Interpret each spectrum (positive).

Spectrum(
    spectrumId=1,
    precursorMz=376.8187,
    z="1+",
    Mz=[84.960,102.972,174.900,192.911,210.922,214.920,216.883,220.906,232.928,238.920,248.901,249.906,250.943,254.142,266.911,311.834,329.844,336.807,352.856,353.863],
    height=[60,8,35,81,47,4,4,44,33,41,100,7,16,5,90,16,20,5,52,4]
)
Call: Likely inorganic or metal-containing ion. Elutes at 7.9 min.

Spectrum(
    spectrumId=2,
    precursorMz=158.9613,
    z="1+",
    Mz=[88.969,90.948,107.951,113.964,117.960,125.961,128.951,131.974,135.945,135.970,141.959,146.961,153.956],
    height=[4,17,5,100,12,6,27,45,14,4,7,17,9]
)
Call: Likely inorganic or metal-containing ion. Elutes at 7.9 min.

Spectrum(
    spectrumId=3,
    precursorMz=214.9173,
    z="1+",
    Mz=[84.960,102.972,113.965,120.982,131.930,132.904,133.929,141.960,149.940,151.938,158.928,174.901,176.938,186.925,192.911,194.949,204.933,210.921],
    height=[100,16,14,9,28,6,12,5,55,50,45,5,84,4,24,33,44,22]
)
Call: Likely inorganic or metal-containing ion. Elutes at 7.9 min.

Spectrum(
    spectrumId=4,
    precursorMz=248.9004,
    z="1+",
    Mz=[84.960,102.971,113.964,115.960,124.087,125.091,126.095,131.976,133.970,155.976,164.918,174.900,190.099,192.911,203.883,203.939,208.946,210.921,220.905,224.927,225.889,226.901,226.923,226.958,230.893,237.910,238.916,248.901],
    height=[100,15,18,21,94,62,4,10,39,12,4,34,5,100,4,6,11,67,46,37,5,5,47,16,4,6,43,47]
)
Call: Likely inorganic or metal-containing ion. Elutes at 7.9 min.

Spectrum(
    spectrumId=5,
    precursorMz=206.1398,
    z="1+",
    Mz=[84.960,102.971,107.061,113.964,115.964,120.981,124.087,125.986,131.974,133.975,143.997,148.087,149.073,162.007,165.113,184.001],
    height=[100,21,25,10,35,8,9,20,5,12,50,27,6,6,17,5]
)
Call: The ion is C10H16N5+. A better scan would help confirm this. Much of the strong signal is not assigned to this ion. Elutes at 7.9 min.

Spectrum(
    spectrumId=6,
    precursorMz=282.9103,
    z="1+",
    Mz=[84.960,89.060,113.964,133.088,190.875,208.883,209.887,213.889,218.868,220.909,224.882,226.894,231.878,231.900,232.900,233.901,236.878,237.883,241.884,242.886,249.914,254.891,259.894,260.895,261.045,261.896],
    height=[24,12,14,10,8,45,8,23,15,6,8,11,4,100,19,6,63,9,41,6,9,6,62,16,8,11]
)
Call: Likely inorganic or metal-containing ion. Elutes at 7.9 min.

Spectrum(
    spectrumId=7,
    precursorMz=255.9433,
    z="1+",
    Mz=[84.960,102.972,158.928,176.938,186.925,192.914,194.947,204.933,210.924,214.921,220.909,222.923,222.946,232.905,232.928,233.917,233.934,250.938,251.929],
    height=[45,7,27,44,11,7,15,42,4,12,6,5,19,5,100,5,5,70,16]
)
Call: Likely inorganic or metal-containing ion. Elutes at 7.9 min.

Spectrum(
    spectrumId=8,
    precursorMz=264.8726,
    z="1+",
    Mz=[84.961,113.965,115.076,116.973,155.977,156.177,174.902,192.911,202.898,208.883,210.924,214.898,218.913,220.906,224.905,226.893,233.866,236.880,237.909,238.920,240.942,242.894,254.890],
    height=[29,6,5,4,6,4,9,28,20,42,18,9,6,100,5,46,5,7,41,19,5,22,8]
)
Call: Likely inorganic or metal-containing ion. Elutes at 7.9 min.

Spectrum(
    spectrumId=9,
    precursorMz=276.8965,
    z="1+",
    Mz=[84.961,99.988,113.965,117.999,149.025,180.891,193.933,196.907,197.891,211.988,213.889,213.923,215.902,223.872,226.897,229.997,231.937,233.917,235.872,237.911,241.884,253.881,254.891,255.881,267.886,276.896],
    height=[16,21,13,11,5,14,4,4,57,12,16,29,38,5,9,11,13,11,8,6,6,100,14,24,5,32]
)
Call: Likely inorganic or metal-containing ion. Elutes at 8.0 min.

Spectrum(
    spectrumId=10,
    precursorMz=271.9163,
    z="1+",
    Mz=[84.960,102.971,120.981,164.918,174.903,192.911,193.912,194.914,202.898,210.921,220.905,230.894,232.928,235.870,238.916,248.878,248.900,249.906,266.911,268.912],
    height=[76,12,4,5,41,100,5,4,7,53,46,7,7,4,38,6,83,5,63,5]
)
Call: Likely inorganic or metal-containing ion. Elutes at 8.0 min.

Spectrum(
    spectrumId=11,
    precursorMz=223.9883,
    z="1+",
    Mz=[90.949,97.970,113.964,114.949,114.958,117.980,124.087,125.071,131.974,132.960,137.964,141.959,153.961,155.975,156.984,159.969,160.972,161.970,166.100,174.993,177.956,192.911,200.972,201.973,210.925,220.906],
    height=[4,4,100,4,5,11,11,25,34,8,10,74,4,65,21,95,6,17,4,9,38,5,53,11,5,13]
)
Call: Likely inorganic or metal-containing ion. Elutes at 8.0 min.

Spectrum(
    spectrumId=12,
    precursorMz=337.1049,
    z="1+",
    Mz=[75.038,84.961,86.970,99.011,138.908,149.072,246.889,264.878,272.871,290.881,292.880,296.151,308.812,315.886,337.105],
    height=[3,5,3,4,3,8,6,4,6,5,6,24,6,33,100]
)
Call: The ion is C18H18NaO5+. Another ion of the same compound would help confirm this. Elutes at 8.0 min.

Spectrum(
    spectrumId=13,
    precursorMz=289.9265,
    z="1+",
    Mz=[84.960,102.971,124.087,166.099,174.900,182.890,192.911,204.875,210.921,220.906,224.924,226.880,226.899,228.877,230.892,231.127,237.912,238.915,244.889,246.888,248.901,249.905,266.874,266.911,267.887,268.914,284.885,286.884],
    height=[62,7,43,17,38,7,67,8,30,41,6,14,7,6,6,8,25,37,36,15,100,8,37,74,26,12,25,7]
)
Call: Likely inorganic or metal-containing ion. Elutes at 8.0 min.

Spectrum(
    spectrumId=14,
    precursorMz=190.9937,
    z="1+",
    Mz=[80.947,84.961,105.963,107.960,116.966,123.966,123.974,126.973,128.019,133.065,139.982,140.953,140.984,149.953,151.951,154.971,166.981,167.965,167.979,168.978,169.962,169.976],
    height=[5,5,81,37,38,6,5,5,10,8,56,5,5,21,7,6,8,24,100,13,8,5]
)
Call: Likely inorganic or metal-containing ion. Elutes at 8.0 min.

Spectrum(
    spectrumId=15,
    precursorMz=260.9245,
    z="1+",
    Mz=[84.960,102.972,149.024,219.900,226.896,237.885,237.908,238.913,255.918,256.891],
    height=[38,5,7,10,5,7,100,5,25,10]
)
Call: Likely inorganic or metal-containing ion. Elutes at 8.0 min.

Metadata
Acquired on: Orbitrap (Q-Exactive)
Study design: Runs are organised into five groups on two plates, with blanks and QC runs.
Run type: blank
